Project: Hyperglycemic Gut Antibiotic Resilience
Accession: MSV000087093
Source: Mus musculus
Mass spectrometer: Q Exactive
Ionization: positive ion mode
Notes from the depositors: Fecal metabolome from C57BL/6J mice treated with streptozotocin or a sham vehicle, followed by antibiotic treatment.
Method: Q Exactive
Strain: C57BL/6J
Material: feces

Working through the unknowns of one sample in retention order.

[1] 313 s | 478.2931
MAJOR (over 15%) | 86.0964 [C5H12N+] / 104.1070 [C5H14NO+] / 184.0733 [C5H15NO4P+]
MINOR (up to 15%) | 60.0809 [C3H10N+] / 70.0652 / 81.0699 / 93.0700 / 120.0807 / 125.0001 [C2H6O4P+] / 126.0224
Annotation?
C23H45NO7P+; most likely C23H44NO7P as [M+H]+. No structure assigned. Likely class: Glycerophospholipids.

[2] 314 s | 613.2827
MAJOR (over 15%) | 126.0220 [C2H8NO3S+] / 208.0640 [C7H14NO4S+] / 209.1325 / 227.1429 [C16H19O+] / 319.2418 / 337.2520 / 462.2668 / 480.2772 / 498.2881 / 516.2988 [C26H46NO7S+]
Which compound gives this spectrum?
Tentatively 3-Sulfocholyltaurine, CC(CCC(=O)NCCS(=O)(=O)O)C1CCC2C3C(O)CC4CC(OS(=O)(=O)O)CCC4(C)C3CC(O)C12C or a related isomer (C26H45NO10S2, [M+NH4]+). Likely class: Steroids and steroid derivatives.
Ranked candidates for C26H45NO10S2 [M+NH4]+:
- 3-Sulfocholyltaurine, CC(CCC(=O)NCCS(=O)(=O)O)C1CCC2C3C(O)CC4CC(OS(=O)(=O)O)CCC4(C)C3CC(O)C12C (0.26)
- CC(CCC(=O)NCCS(=O)(=O)O)C1CCC2C3C(OS(=O)(=O)O)CC4CC(O)CCC4(C)C3CC(O)C12C (0.16)
- none of these (0.58)

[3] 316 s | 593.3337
MAJOR (over 15%) | 285.1596 [C17H21N2O2+] / 343.1650 [C19H23N2O4+] / 344.1725 [C19H24N2O4+•] / 593.3329 [C33H45N4O6+ (precursor)]
MINOR (up to 15%) | 136.0757 [C8H10NO+] / 164.0708 [C9H10NO2+] / 211.1232 [C14H15N2+] / 212.1307 [C14H16N2+•] / 225.1383 [C15H17N2+] / 468.2492 [C26H34N3O5+]
Best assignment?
C33H45N4O6+; most likely C33H44N4O6 as [M+H]+. No structure assigned. Likely class: Tetrapyrroles and derivatives.
Ranked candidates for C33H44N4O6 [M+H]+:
- CCC1=C(C)C(CC2=NC(=Cc3[nH]c(CC4NC(=O)C(C)C4CC)c(C)c3CCC(=O)O)C(CCC(=O)O)=C2C)NC1=O (in silico) (0.17)
- none of these (0.83)

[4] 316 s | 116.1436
MAJOR (over 15%) | 74.0964 [C4H12N+] / 116.1434 [C7H18N+ (precursor)]
MINOR (up to 15%) | 70.0652 / 72.0807
Best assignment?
C7H18N+; most likely C7H17N as [M+H]+. No structure assigned. Likely class: Organonitrogen compounds.
Ranked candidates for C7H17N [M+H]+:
- Butylisopropylamine, CCCCNC(C)C (0.17)
- methanidyl(dipropyl)azanium, [CH2-][NH+](CCC)CCC (0.03)
- none of these (0.80)

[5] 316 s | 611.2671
MAJOR (over 15%) | 126.0220 [C2H8NO3S+] / 180.1020 [C10H14NO2+] / 303.1705 [C17H23N2O3+] / 478.2610
MINOR (up to 15%) | 124.0757 [C7H10NO+] / 138.0911 [C8H12NO+] / 305.1853 [C17H25N2O3+] / 335.2364 / 496.2711 / 514.2837 [C26H44NO7S+]
Which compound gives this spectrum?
Best ion formula, uncertain: C26H47N2O10S2+. This scan alone may not settle the call.

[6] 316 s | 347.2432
MAJOR (over 15%) | 67.0543 [C5H7+] / 69.0700 [C5H9+] / 79.0543 [C6H7+] / 81.0699 [C6H9+] / 93.0699 [C7H9+] / 95.0856 [C7H11+] / 109.1013 [C8H13+] / 121.1014 [C9H13+] / 275.2005 [C18H27O2+] / 293.2110 [C18H29O3+]
What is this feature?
C18H35O6+; most likely C18H34O6 as [M+H]+. No structure assigned. Likely class: Fatty Acyls.
Ranked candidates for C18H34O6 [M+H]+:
- Phloionic acid, O=C(O)CCCCCCCC(O)C(O)CCCCCCCC(=O)O (0.30)
- none of these (0.70)

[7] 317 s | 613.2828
MAJOR (over 15%) | 126.0220 [C2H8NO3S+] / 199.1480 [C15H19+] / 209.1324 / 227.1430 [C16H19O+] / 319.2418 / 337.2522 / 462.2669 / 480.2776 / 498.2883 / 516.2982 [C26H46NO7S+]
Annotation?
Composition C26H49N2O10S2+; not identified further. Likely class: Steroids and steroid derivatives.

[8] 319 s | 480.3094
MAJOR (over 15%) | 86.0965 [C5H12N+] / 104.1070 [C5H14NO+] / 126.0220 / 184.0734 [C5H15NO4P+]
MINOR (up to 15%) | 60.0809 [C3H10N+] / 81.0699 [C6H9+] / 105.0699 [C8H9+] / 124.9999 [C2H6O4P+] / 337.2522 / 462.2669
What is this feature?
Probably LPC 15:1, C23H46NO7P, as [M+H]+.

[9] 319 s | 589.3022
MAJOR (over 15%) | 297.1232 [C17H17N2O3+] / 333.1834 / 346.1910 [C22H24N3O+] / 348.2070 [C22H26N3O+] / 406.2121 [C24H28N3O3+] / 464.2174 [C26H30N3O5+] / 465.2256 / 589.3007 [C33H41N4O6+ (precursor)]
MINOR (up to 15%) | 299.1385 [C17H19N2O3+] / 332.1759 [C21H22N3O+]
Best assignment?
C33H41N4O6+; most likely C33H40N4O6 as [M+H]+. No structure assigned. Likely class: Tetrapyrroles and derivatives.
Ranked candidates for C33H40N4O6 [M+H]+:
- CC=C1C(=CC2=NC(=Cc3[nH]c(CC4NC(=O)C(CC)=C4C)c(C)c3CCC(=O)O)C(CCC(=O)O)=C2C)NC(=O)C1C (in silico) (0.10)
- none of these (0.90)

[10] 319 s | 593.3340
MAJOR (over 15%) | 211.1232 [C14H15N2+] / 285.1598 [C17H21N2O2+] / 343.1648 [C19H23N2O4+] / 344.1727 [C19H24N2O4+•] / 593.3328 [C33H45N4O6+ (precursor)]
MINOR (up to 15%) | 136.0757 [C8H10NO+] / 164.0704 [C9H10NO2+] / 225.1385 [C15H17N2+] / 468.2502 [C26H34N3O5+] / 469.2580 [C28H37O6+]
What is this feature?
C33H45N4O6+; most likely C33H44N4O6 as [M+H]+. No structure assigned. Likely class: Tetrapyrroles and derivatives.
Ranked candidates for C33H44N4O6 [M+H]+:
- CCC1=C(C)C(CC2=NC(=Cc3[nH]c(CC4NC(=O)C(C)C4CC)c(C)c3CCC(=O)O)C(CCC(=O)O)=C2C)NC1=O (in silico) (0.17)
- none of these (0.83)

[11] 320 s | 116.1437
MAJOR (over 15%) | 74.0964 [C4H12N+] / 116.1434 [C7H18N+ (precursor)]
MINOR (up to 15%) | 57.0701 / 70.0652 / 72.0808
Best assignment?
C7H18N+; most likely C7H17N as [M+H]+. No structure assigned. Likely class: Organonitrogen compounds.
Ranked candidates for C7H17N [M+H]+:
- Butylisopropylamine, CCCCNC(C)C (0.17)
- methanidyl(dipropyl)azanium, [CH2-][NH+](CCC)CCC (0.03)
- none of these (0.80)

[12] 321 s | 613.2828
MAJOR (over 15%) | 126.0220 [C2H8NO3S+] / 208.0639 [C7H14NO4S+] / 209.1324 / 227.1432 [C16H19O+] / 319.2419 / 337.2520 / 462.2670 / 480.2778 / 498.2882 / 516.2994 [C26H46NO7S+]
Which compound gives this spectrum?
Composition C26H49N2O10S2+; not identified further. Likely class: Steroids and steroid derivatives.

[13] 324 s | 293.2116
MAJOR (over 15%) | 67.0543 [C5H7+] / 69.0699 [C5H9+] / 79.0542 [C6H7+] / 81.0700 [C6H9+] / 93.0699 [C7H9+] / 95.0856 [C7H11+] / 151.1119 [C10H15O+] / 168.1022 / 275.2018 [C18H27O2+] / 293.2100 [C18H29O3+ (precursor)]
Which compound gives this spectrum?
C18H29O3+; most likely C18H28O3 as [M+H]+. No structure assigned.

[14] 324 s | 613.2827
MAJOR (over 15%) | 126.0220 [C2H8NO3S+] / 199.1483 [C15H19+] / 209.1323 / 227.1428 [C16H19O+] / 319.2414 / 337.2522 / 462.2670 / 480.2777 / 498.2882 / 516.2979 [C26H46NO7S+]
What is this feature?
Composition C26H49N2O10S2+; not identified further. Likely class: Steroids and steroid derivatives.

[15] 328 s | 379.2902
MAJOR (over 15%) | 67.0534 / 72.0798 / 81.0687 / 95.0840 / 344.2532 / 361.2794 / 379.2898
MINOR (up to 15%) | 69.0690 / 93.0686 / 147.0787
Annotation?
Precursor loses H2O to 361.2794, H2O + NH3 to 344.2532. No formula scored well. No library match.

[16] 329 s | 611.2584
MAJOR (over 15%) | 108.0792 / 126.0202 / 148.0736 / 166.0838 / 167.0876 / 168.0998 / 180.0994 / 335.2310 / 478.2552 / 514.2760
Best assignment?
Best ion formula, uncertain: C26H45N2O10S2+. The selected precursor is its M+2 isotope peak.

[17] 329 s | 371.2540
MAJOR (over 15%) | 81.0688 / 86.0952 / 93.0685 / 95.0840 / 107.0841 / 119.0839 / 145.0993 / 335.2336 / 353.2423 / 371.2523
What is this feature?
Precursor loses H2O to 353.2423, 2 H2O to 335.2336. No formula scored well. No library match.

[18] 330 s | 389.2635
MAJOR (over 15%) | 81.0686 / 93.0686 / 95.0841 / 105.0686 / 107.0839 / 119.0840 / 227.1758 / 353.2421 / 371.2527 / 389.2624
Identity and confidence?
Precursor loses H2O to 371.2527, 2 H2O to 353.2421. Candidate ion formulas, none certain: C19H37N2O6+ (score 0.38, explains 27%). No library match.

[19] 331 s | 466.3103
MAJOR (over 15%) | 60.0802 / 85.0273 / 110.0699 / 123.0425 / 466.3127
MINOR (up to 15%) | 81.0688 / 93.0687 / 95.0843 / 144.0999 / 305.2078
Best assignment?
By mass alone: 60.0802 C3H10N+. No formula scored well. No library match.

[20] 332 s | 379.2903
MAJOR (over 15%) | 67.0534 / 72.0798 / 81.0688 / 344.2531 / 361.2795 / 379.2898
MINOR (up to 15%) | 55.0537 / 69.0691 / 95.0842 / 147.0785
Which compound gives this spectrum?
Precursor loses H2O to 361.2795, H2O + NH3 to 344.2531. By mass alone: 55.0537 C4H7+. No formula scored well. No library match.

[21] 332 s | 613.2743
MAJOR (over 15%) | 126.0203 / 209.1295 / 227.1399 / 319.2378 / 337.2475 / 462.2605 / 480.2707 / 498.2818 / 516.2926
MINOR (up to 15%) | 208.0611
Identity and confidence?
C26H47N2O10S2+; most likely C26H43NO10S2 as [M+NH4]+. No structure assigned. The selected precursor is its M+2 isotope peak.

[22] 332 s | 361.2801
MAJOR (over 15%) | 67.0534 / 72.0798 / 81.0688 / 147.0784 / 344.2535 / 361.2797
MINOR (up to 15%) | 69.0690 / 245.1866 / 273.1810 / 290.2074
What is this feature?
Precursor loses NH3 to 344.2535. No formula scored well. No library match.

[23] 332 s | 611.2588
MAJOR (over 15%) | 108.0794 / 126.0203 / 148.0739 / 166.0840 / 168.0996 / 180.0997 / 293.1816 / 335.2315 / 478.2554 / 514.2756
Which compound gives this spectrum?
Best ion formula, uncertain: C26H45N2O10S2+. The selected precursor is its M+2 isotope peak.

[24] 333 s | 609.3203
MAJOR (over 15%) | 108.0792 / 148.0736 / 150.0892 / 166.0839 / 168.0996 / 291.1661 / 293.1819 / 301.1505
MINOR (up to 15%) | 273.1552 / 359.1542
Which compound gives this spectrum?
Best ion formula, uncertain: C33H43N4O7+. The selected precursor is its M+2 isotope peak.

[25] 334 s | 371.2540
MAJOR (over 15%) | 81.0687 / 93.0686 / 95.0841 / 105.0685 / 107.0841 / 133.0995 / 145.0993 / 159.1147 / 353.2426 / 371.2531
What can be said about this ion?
Best ion formula, uncertain: C19H35N2O5+. Another ion of the same compound would help confirm this.

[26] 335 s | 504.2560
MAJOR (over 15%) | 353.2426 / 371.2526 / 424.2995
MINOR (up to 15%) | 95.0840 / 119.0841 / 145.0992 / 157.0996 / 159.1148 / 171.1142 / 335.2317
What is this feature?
Precursor loses SO3 to 424.2995. No formula scored well. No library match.

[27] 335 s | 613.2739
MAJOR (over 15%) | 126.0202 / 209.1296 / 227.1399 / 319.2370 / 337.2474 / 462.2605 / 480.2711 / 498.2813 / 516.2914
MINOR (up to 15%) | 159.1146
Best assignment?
Best ion formula, uncertain: C26H47N2O10S2+. The selected precursor is its M+2 isotope peak.

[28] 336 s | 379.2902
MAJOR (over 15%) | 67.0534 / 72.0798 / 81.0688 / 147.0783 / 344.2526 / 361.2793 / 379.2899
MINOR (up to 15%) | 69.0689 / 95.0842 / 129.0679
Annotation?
Precursor loses H2O to 361.2793, H2O + NH3 to 344.2526. No formula scored well. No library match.

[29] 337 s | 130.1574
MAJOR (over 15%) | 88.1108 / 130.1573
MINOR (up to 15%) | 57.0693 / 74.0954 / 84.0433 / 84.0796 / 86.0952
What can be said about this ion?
Precursor loses C3H6 to 88.1108, C4H8 to 74.0954. By mass alone: 57.0693 C4H9+. No formula scored well. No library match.

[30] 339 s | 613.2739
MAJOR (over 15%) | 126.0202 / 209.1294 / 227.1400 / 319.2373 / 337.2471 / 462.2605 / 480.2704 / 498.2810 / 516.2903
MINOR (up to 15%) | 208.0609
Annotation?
Best ion formula, uncertain: C26H47N2O10S2+. The selected precursor is its M+2 isotope peak.

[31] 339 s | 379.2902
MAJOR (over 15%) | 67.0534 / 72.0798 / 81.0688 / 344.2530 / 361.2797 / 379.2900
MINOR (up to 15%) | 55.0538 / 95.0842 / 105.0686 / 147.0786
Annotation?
Precursor loses H2O to 361.2797, H2O + NH3 to 344.2530. By mass alone: 55.0538 C4H7+. No formula scored well. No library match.

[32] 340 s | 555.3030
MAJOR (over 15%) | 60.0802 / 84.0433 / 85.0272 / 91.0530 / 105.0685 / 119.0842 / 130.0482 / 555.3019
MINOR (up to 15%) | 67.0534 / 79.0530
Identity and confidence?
By mass alone: 60.0802 C3H10N+. No formula scored well. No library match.

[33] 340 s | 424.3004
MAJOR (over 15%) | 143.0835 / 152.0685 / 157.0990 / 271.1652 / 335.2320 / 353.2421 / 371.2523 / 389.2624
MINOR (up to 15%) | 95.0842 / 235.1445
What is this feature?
Precursor loses H2O + NH3 to 389.2624. No formula scored well. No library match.

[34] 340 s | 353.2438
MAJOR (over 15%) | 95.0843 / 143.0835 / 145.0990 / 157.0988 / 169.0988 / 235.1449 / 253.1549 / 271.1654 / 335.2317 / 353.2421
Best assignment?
Best ion formula, uncertain: C19H33N2O4+. This scan alone may not settle the call.
